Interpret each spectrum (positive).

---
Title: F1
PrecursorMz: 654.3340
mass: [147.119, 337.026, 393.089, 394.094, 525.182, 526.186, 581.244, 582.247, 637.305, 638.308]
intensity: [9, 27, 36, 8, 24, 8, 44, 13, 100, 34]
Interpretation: Best ion formula, uncertain: C33H54NO8P2+. A better scan would help confirm this. Elutes at 15.9 min.
Peak formulas, by exact mass: m/z 147.119 C11H15+; m/z 393.089 C15H23O8P2+; m/z 525.182 C25H35O8P2+ (C8H19N lost); m/z 581.244 C29H43O8P2+ (C4H11N lost); m/z 637.305 C33H51O8P2+ (NH3 lost)

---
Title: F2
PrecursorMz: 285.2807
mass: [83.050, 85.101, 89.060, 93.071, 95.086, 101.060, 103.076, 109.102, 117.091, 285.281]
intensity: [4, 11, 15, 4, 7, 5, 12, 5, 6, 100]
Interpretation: [M+H]+ of C18H36O2; a weak lead is stearic acid, CCCCCCCCCCCCCCCCCC(=O)O or something close to it. Class: Fatty Acyls. Elutes at 17.4 min.
Possible structures for C18H36O2 [M+H]+ (probability): 61% stearic acid, CCCCCCCCCCCCCCCCCC(=O)O; 5% 3-methylbutyl tridecanoate, CCCCCCCCCCCCC(=O)OCCC(C)C; 34% not listed
Peak formulas, by exact mass: m/z 83.050 C5H7O+; m/z 85.101 C6H13+; m/z 93.071 C7H9+ (C11H28O2 lost); m/z 95.086 C7H11+ (C11H26O2 lost); m/z 101.060 C5H9O2+ (C13H28 lost); m/z 103.076 C5H11O2+ (C13H26 lost); m/z 109.102 C8H13+ (C10H24O2 lost); m/z 117.091 C6H13O2+ (C12H24 lost); m/z 285.281 precursor

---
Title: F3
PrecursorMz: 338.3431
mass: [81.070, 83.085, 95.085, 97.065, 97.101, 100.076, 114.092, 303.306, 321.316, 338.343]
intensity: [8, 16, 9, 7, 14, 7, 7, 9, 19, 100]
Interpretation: C22H44NO+; most likely C22H43NO as [M+H]+. No structure assigned. Class: Fatty Acyls. Elutes at 17.9 min.
Peak formulas, by exact mass: m/z 81.070 C6H9+; m/z 83.085 C6H11+; m/z 95.085 C7H11+; m/z 97.065 C6H9O+; m/z 97.101 C7H13+; m/z 100.076 C5H10NO+; m/z 114.092 C6H12NO+; m/z 303.306 C22H39+ (H2O + NH3 lost); m/z 321.316 C22H41O+ (NH3 lost); m/z 338.343 precursor

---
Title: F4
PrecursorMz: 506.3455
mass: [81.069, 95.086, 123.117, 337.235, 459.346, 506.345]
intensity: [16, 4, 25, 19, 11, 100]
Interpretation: Best ion formula, uncertain: C27H49NNaO6+. Elutes at 19.2 min.
Peak formulas, by exact mass: m/z 95.086 C7H11+; m/z 337.235 C18H34NaO4+ (C9H15NO2 lost); m/z 506.345 precursor

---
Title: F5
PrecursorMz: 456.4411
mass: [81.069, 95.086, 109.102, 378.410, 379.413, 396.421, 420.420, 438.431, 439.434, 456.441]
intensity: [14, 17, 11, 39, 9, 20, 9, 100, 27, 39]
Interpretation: Probably Cer 28:0;O2, C28H57NO3, as [M+H]+. Elutes at 19.3 min.
Peak formulas, by exact mass: m/z 81.069 C6H9+; m/z 95.086 C7H11+; m/z 109.102 C8H13+; m/z 378.410 C26H52N+ (C2H6O3 lost); m/z 396.421 C26H54NO+ (C2H4O2 lost); m/z 420.420 C28H54NO+ (2 H2O lost); m/z 438.431 C28H56NO2+ (H2O lost); m/z 456.441 precursor

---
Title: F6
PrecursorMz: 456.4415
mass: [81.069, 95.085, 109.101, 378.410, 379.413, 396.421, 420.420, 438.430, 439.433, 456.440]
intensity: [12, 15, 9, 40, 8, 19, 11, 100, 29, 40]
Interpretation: Probably Cer 28:0;O2, C28H57NO3, as [M+H]+. Elutes at 19.3 min.
Peak formulas, by exact mass: m/z 81.069 C6H9+; m/z 95.085 C7H11+; m/z 109.101 C8H13+; m/z 378.410 C26H52N+ (C2H6O3 lost); m/z 396.421 C26H54NO+ (C2H4O2 lost); m/z 420.420 C28H54NO+ (2 H2O lost); m/z 438.430 C28H56NO2+ (H2O lost); m/z 456.440 precursor

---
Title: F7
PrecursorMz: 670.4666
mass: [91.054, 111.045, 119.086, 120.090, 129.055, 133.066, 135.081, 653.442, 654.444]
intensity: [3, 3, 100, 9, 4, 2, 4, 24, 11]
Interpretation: Best ion formula, uncertain: C40H64NO7+. Elutes at 19.5 min.
Peak formulas, by exact mass: m/z 119.086 C9H11+; m/z 135.081 C9H11O+; m/z 653.442 C40H61O7+ (NH3 lost)

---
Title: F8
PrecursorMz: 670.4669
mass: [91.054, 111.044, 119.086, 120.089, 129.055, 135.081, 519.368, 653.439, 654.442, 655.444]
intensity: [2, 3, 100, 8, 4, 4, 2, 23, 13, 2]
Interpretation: Best ion formula, uncertain: C40H64NO7+. Elutes at 19.5 min.
Peak formulas, by exact mass: m/z 119.086 C9H11+; m/z 653.439 C40H61O7+ (NH3 lost); m/z 654.442 C39H60NO7+ (CH4 lost)

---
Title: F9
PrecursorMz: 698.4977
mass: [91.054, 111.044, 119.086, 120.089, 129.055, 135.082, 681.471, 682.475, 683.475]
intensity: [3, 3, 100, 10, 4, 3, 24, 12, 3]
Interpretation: C42H68NO7+; most likely C42H64O7 as [M+NH4]+. No structure assigned. Elutes at 20.3 min.
Possible structures for C42H64O7 [M+NH4]+ (probability): 33% CCCCCCCCCCCCCCCCCC(=O)OCC(O)C1OC(c2ccc(C)c(C)c2)OC2COC(c3ccc(C)c(C)c3)OC21; 67% not listed
Peak formulas, by exact mass: m/z 119.086 C9H11+; m/z 129.055 C6H9O3+; m/z 681.471 C42H65O7+ (NH3 lost)

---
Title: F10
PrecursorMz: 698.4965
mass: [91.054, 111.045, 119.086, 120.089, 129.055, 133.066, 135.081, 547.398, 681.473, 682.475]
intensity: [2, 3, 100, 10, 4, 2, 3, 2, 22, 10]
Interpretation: C42H68NO7+; most likely C42H64O7 as [M+NH4]+. No structure assigned. Elutes at 20.3 min.
Possible structures for C42H64O7 [M+NH4]+ (probability): 33% CCCCCCCCCCCCCCCCCC(=O)OCC(O)C1OC(c2ccc(C)c(C)c2)OC2COC(c3ccc(C)c(C)c3)OC21; 67% not listed
Peak formulas, by exact mass: m/z 119.086 C9H11+; m/z 129.055 C6H9O3+; m/z 681.473 C42H65O7+ (NH3 lost)

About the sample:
Species: Burkholderia
MS platform: impact
Sample metadata: medium: LB; time: 24 h; strain: Burkholderia cenocepacia J2315; extract: ethyl acetate
Project: Burkholderia trimethoprim LB
MassIVE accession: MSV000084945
